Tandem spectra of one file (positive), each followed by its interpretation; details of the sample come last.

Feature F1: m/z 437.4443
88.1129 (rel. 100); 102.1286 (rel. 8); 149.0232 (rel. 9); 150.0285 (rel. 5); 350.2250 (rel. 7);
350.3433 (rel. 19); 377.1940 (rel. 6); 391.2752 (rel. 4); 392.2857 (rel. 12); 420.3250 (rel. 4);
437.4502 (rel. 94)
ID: By mass alone: 102.1286 C6H16N+, 88.1129 C5H14N+. Candidate ion formulas, none certain: C28H57N2O+ 0.19. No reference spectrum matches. Retention time: 8.8 min.

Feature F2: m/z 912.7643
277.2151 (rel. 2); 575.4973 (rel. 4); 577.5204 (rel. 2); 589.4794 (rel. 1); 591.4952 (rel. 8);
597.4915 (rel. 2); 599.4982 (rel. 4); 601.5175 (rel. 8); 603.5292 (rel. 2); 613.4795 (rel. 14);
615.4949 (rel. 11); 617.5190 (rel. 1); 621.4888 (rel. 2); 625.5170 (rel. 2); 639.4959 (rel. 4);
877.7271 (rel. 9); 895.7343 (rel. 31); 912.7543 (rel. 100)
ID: Ion formula probably C57H102NO7+. Retention time: 9.2 min.
Fragment ions: 277.2151 C18H29O2+; 577.5204 C37H69O4+; 589.4794 C37H65O5+; 591.4952 C37H67O5+; 597.4915 C39H65O4+; 601.5175 C39H69O4+; 613.4795 C39H65O5+; 615.4949 C39H67O5+; 625.5170 C41H69O4+; 639.4959 C41H67O5+; 877.7271 C57H97O6+ loss of H2O + NH3; 895.7343 C57H99O7+ loss of NH3

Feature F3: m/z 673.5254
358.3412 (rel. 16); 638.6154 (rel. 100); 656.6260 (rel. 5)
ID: Likely inorganic or metal-containing ion. This scan alone may not settle the call. Retention time: 9.2 min.

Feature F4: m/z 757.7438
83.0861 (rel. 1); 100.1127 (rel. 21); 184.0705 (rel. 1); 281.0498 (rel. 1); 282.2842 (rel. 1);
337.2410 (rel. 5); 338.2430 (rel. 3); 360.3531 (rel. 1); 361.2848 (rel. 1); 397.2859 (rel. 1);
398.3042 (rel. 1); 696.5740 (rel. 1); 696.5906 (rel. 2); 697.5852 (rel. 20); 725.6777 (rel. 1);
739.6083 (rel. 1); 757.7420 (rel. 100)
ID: By mass alone: 100.1127 C6H14N+, 83.0861 C6H11+. Formula: undetermined. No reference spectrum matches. Retention time: 9.3 min.

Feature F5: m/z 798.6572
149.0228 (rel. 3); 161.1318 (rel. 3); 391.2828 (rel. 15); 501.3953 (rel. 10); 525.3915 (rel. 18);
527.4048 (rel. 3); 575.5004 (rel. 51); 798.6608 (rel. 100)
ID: Ion formula probably C50H88NO6+. Retention time: 9.3 min.
Fragment ions: 149.0228 C8H5O3+; 161.1318 C12H17+; 391.2828 C24H39O4+; 501.3953 C32H53O4+; 525.3915 C34H53O4+; 575.5004 C37H67O4+; 798.6608 C50H88NO6+ (precursor)

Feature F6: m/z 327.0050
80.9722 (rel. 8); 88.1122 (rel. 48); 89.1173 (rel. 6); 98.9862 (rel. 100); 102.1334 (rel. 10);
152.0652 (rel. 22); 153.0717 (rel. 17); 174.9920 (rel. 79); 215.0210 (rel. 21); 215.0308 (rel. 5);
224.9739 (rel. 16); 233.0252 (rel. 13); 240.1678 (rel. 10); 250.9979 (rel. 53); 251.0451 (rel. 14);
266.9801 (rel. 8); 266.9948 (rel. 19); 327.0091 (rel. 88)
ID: Composition C9H19Cl3O4P+; not identified further. This scan alone may not settle the call. Retention time: 9.5 min.

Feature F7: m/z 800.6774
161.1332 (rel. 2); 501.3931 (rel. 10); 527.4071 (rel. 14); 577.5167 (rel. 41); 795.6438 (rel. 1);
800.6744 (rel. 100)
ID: Ion formula probably C50H90NO6+. Retention time: 9.6 min.
Fragment ions: 161.1332 C12H17+; 501.3931 C32H53O4+; 527.4071 C34H55O4+; 577.5167 C37H69O4+; 800.6744 C50H90NO6+ (precursor)

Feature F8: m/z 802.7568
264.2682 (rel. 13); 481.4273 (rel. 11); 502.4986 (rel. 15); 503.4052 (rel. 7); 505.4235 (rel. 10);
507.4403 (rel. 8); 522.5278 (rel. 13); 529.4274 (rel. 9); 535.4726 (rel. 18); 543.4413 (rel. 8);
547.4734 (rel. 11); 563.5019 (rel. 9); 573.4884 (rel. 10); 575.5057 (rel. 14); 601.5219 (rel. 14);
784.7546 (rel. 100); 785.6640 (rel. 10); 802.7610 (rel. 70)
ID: Likely formula C52H99NO4 ([M+H]+, ion C52H100NO4+). Retention time: 9.6 min.
Fragment ions: 264.2682 C18H34N+; 481.4273 C30H57O4+; 502.4986 C34H64NO+; 505.4235 C32H57O4+; 507.4403 C32H59O4+; 522.5278 C34H68NO2+; 535.4726 C34H63O4+; 547.4734 C35H63O4+; 563.5019 C36H67O4+; 575.5057 C37H67O4+; 784.7546 C52H98NO3+ loss of H2O; 802.7610 C52H100NO4+ (precursor)
Ranked candidates for C52H99NO4 [M+H]+: CCCCCCCCC=CCCCCCCCC(=O)OCC(NC(=O)CCCCCCCCCCCCCCC)C(O)C=CCCCCCCCCCCCCC 0.52; CCCCCCCCC=CCCCCCCCC(=O)NC(COC(=O)CCCCCCCCCCCCCCC)C(O)C=CCCCCCCCCCCCCC 0.16; not listed 0.32

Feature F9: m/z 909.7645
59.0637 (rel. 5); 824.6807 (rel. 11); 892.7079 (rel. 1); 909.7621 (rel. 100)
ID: Ion formula probably C57H101N2O6+. Another ion of the same compound would help confirm this. Retention time: 9.8 min.
Fragment ions: 824.6807 C52H90NO6+ loss of C5H11N; 909.7621 C57H101N2O6+ (precursor)

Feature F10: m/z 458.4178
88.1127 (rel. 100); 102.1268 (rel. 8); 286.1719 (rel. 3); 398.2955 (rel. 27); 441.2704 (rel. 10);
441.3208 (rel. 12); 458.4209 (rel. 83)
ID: By mass alone: 102.1268 C6H16N+, 88.1127 C5H14N+. Candidate ion formulas, none certain: C27H56NO4+ 0.46. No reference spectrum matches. Retention time: 9.8 min.

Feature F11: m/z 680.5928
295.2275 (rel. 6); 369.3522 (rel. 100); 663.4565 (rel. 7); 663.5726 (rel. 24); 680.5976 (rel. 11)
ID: [M+NH4]+ of C45H74O3; a weak lead is CCCc1oc(CCCCCCCCC(=O)OC2CCC3(C)C(=CCC4C3CCC3(C)C(C(C)CCCC(C)C)CCC43)C2)c(C)c1C or something close to it. Class: Steroids and steroid derivatives. Retention time: 10.0 min.
Fragment ions: 295.2275 C18H31O3+; 369.3522 C27H45+; 663.5726 C45H75O3+ loss of NH3; 680.5976 C45H78NO3+ (precursor)
Ranked candidates for C45H74O3 [M+NH4]+: CCCCCc1oc(CCCCCCC(=O)OC2CCC3(C)C(=CCC4C3CCC3(C)C(C(C)CCCC(C)C)CCC43)C2)c(C)c1C 0.14; CCCc1oc(CCCCCCCCC(=O)OC2CCC3(C)C(=CCC4C3CCC3(C)C(C(C)CCCC(C)C)CCC43)C2)c(C)c1C 0.10; not listed 0.76

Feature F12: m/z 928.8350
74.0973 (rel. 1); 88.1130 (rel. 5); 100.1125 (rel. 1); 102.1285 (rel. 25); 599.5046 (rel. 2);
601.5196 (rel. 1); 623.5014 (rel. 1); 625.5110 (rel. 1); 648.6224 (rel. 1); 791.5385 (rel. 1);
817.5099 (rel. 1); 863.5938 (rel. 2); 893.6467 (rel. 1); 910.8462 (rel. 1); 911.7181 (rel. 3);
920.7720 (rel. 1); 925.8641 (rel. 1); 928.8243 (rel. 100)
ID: Ion formula probably C59H110NO6+. Class: Glycerolipids. This scan alone may not settle the call. Retention time: 10.0 min.
Fragment ions: 599.5046 C39H67O4+; 601.5196 C39H69O4+; 928.8243 C59H110NO6+ (precursor)

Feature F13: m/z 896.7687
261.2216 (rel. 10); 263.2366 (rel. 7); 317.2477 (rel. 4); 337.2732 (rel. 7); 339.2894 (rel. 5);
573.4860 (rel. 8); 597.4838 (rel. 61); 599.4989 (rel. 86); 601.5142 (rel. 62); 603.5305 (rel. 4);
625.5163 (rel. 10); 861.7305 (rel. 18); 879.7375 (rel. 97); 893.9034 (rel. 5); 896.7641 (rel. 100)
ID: Composition C57H102NO6+; not identified further. Retention time: 10.0 min.

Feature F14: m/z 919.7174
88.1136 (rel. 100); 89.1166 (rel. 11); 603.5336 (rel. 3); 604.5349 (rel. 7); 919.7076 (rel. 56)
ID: Ion formula probably C57H100KO6+. Another ion of the same compound would help confirm this. Retention time: 10.3 min.

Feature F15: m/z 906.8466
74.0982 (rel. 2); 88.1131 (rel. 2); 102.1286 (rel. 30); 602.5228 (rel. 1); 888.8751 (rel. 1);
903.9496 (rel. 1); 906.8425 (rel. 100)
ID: Ion formula probably C57H112NO6+. This scan alone may not settle the call. Retention time: 10.3 min.

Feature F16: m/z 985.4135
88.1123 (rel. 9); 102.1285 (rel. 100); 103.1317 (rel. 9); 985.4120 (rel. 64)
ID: By mass alone: 102.1285 C6H16N+, 88.1123 C5H14N+. Formula: undetermined. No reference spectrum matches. Retention time: 10.5 min.

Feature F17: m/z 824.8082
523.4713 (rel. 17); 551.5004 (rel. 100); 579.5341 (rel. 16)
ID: Ion formula probably C52H106NO5+. Some main peaks are unassigned, so the spectrum may be mixed. Retention time: 10.5 min.

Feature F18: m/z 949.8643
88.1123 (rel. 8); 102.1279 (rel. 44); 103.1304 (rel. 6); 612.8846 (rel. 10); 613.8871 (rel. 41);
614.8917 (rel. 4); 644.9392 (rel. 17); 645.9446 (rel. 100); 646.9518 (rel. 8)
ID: By mass alone: 102.1279 C6H16N+, 88.1123 C5H14N+. Formula: undetermined. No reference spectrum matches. Retention time: 10.6 min.

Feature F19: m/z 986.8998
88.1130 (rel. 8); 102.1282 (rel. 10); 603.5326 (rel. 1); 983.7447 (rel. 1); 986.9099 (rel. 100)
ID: Ion formula probably C63H120NO6+. Class: Glycerolipids. Retention time: 10.7 min.
Fragment ions: 603.5326 C39H71O4+; 986.9099 C63H120NO6+ (precursor)

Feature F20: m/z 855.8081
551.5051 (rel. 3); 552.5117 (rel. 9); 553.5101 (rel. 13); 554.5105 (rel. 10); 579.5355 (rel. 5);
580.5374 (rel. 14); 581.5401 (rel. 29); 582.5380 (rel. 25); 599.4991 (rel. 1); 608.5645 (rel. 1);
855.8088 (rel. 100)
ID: Ion formula probably C52H107N2O6+. Another ion of the same compound would help confirm this. Retention time: 10.8 min.

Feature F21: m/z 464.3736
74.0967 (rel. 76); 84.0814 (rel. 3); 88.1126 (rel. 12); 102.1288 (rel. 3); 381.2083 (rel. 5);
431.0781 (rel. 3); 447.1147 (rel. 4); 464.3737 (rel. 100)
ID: Ion formula probably C28H50NO4+. Class: Steroids and steroid derivatives. Retention time: 11.0 min.
Fragment ions: 74.0967 C4H12N+; 88.1126 C5H14N+; 464.3737 C28H50NO4+ (precursor)

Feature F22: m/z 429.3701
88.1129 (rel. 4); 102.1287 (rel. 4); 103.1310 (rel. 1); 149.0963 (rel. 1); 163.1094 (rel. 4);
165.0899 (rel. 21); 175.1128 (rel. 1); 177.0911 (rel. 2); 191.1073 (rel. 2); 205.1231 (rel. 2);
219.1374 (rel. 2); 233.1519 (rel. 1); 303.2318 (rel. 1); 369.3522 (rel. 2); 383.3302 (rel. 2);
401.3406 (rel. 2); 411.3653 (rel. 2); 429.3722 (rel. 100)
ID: Ion formula probably C29H49O2+. This scan alone may not settle the call. Retention time: 11.2 min.

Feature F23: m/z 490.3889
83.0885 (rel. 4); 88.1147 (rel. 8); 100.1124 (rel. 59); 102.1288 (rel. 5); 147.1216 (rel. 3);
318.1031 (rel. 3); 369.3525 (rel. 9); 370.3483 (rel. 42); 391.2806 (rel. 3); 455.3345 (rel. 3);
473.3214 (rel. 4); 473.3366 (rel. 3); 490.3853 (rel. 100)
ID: Candidate ion formulas, none certain: C30H52NO4+ 0.57. If right, neutral C30H51NO4, [M+H]+. Assuming C30H52NO4+: fragments: 370.3483 C26H44N+, 369.3525 C27H45+, 102.1288 C6H16N+, 100.1124 C6H14N+. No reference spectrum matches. Retention time: 11.2 min.

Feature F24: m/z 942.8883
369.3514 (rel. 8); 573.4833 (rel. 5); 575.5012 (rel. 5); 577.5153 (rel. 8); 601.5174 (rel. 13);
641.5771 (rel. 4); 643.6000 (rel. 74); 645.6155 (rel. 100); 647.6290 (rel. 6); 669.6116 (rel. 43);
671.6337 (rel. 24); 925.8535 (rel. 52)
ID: Ion formula probably C61H116NO5+. Retention time: 11.2 min.
Fragment ions: 369.3514 C27H45+; 575.5012 C37H67O4+; 601.5174 C39H69O4+; 643.6000 C43H79O3+; 645.6155 C43H81O3+; 671.6337 C45H83O3+; 925.8535 C61H113O5+ loss of NH3

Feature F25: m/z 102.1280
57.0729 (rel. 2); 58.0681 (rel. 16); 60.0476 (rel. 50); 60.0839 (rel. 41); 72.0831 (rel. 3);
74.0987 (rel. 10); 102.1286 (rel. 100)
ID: Ion formula probably C6H16N+. Some main peaks are unassigned, so the spectrum may be mixed. Retention time: 11.3 min.

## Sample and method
Sample origin: Homo sapiens
Study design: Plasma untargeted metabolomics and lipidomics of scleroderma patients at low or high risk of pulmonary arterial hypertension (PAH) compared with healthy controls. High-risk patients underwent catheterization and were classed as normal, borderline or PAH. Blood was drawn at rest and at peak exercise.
Sample metadata: method: reversed-phase LC-MS, positive mode, QTOF; treatment: peak exercise; clinical group: scleroderma, low risk of PAH; material: plasma
Title: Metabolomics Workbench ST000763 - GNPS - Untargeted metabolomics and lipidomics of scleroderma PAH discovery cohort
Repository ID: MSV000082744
